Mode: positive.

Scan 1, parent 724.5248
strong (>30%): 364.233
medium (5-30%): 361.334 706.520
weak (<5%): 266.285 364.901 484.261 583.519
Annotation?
Ion formula probably C41H75NO7P+. A better scan would help confirm this. Observed at 1201 s.

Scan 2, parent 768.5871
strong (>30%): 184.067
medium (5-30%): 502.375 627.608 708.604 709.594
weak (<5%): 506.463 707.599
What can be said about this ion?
Ion formula probably C44H83NO7P+. Much of the strong signal is not assigned to this ion. Observed at 1205 s.

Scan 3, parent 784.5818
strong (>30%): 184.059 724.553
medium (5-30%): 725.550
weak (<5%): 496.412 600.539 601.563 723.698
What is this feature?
Ion formula probably C44H83NO8P+. A better scan would help confirm this. Observed at 1209 s.

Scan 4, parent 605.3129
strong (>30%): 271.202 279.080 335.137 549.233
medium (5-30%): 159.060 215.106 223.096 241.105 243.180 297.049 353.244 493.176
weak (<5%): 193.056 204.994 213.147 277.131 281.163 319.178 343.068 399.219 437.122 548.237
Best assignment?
The ion is C33H51O6P2+. A better scan would help confirm this. Much of the strong signal is not assigned to this ion. Observed at 1219 s.

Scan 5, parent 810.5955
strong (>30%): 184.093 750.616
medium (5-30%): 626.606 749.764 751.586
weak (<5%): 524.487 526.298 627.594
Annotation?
Ion formula probably C46H85NO8P+. Observed at 1225 s.

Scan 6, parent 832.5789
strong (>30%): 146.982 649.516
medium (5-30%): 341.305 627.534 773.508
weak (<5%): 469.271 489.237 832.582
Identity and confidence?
A weak lead: PC 38:4, C46H84NO8P, [M+Na]+. Observed at 1233 s.
Annotated peaks: m/z 832.582 C46H84NNaO8P+ precursor; m/z 773.508 C43H75NaO8P+ (C3H9N lost); m/z 627.534 C41H71O4+; m/z 489.237 C25H39NaO6P+; m/z 341.305 C21H41O3+; m/z 146.982 C2H5NaO4P+

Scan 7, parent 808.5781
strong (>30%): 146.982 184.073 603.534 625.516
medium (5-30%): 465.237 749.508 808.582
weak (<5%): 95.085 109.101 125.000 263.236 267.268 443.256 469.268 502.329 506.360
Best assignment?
Likely formula C44H84NO8P ([M+Na]+, ion C44H84NNaO8P+). Likely class: Glycerophospholipids. Observed at 1255 s.
Annotated peaks: m/z 808.582 C44H84NNaO8P+ precursor; m/z 749.508 C41H75NaO8P+ (C3H9N lost); m/z 603.534 C39H71O4+; m/z 465.237 C23H39NaO6P+; m/z 146.982 C2H5NaO4P+

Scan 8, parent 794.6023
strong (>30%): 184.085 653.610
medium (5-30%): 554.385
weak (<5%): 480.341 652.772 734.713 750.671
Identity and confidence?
Ion formula probably C46H85NO7P+. A better scan would help confirm this. Observed at 1256 s.
Annotated peaks: m/z 653.610 C44H79NO2+•

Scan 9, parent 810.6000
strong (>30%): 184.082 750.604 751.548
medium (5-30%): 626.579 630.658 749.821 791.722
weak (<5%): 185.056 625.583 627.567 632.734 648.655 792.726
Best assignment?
The ion is C46H85NO8P+. A better scan would help confirm this. Observed at 1260 s.

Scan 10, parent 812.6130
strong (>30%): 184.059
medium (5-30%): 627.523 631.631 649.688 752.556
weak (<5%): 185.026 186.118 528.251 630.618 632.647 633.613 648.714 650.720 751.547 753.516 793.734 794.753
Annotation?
Ion formula probably C46H87NO8P+. A better scan would help confirm this. Observed at 1266 s.

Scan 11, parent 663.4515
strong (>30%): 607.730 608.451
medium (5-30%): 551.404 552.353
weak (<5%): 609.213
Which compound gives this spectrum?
The ion is C42H64O4P+. A better scan would help confirm this. Much of the strong signal is not assigned to this ion. Observed at 1266 s.

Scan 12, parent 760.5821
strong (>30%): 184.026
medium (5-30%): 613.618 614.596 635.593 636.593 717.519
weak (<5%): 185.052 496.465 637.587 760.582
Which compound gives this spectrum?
Ion formula probably C42H83NO8P+. A better scan would help confirm this. Much of the strong signal is not assigned to this ion. Observed at 1268 s.

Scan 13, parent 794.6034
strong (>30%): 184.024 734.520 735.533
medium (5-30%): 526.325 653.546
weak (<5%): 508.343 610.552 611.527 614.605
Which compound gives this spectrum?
Ion formula probably C46H85NO7P+. A better scan would help confirm this. Observed at 1289 s.

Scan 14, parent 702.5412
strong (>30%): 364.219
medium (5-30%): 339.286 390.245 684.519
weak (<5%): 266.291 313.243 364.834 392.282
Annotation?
Likely formula C39H76NO7P ([M+H]+, ion C39H77NO7P+). Likely class: Glycerophospholipids. A better scan would help confirm this. Observed at 1298 s.

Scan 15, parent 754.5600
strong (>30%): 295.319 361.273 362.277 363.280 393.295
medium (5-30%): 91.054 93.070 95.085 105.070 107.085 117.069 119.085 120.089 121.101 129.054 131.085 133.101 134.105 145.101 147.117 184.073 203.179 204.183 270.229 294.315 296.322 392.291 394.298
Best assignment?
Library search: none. Formula: undetermined. Small ions: 147.117 C11H15+, 145.101 C11H13+, 133.101 C10H13+, 131.085 C10H11+, 129.054 C6H9O3+, 121.101 C9H13+, 119.085 C9H11+, 117.069 C9H9+, 107.085 C8H11+, 105.070 C8H9+, 95.085 C7H11+, 93.070 C7H9+, 91.054 C7H7+. Often a marker: 91.054 (benzyl or tropylium); isomers are possible. Observed at 1305 s.

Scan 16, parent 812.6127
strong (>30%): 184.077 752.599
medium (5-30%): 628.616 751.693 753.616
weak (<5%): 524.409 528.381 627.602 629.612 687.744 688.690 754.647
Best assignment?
The ion is C46H87NO8P+. Observed at 1310 s.

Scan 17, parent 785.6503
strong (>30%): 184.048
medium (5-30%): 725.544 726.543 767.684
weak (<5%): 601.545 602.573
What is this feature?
The ion is C45H90N2O6P+. A better scan would help confirm this. Observed at 1312 s.

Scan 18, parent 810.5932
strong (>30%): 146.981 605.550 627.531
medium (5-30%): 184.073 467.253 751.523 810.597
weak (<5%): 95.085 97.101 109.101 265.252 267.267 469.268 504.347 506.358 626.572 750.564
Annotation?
Ion formula probably C44H86NNaO8P+. A better scan would help confirm this. Observed at 1316 s.
Annotated peaks: m/z 810.597 C44H86NNaO8P+ precursor; m/z 751.523 C41H77NaO8P+ (C3H9N lost); m/z 627.531 C39H72NaO4+; m/z 605.550 C39H73O4+; m/z 467.253 C23H41NaO6P+; m/z 146.981 C2H5NaO4P+

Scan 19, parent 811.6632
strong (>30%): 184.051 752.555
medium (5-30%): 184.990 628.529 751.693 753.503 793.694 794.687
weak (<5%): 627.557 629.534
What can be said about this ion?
A weak lead: SM 42:3;O2, C47H91N2O6P, [M+H]+. A better scan would help confirm this. Observed at 1322 s.

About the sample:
Source: Homo sapiens
Mass spectrometer: LTQ Velos ETD
This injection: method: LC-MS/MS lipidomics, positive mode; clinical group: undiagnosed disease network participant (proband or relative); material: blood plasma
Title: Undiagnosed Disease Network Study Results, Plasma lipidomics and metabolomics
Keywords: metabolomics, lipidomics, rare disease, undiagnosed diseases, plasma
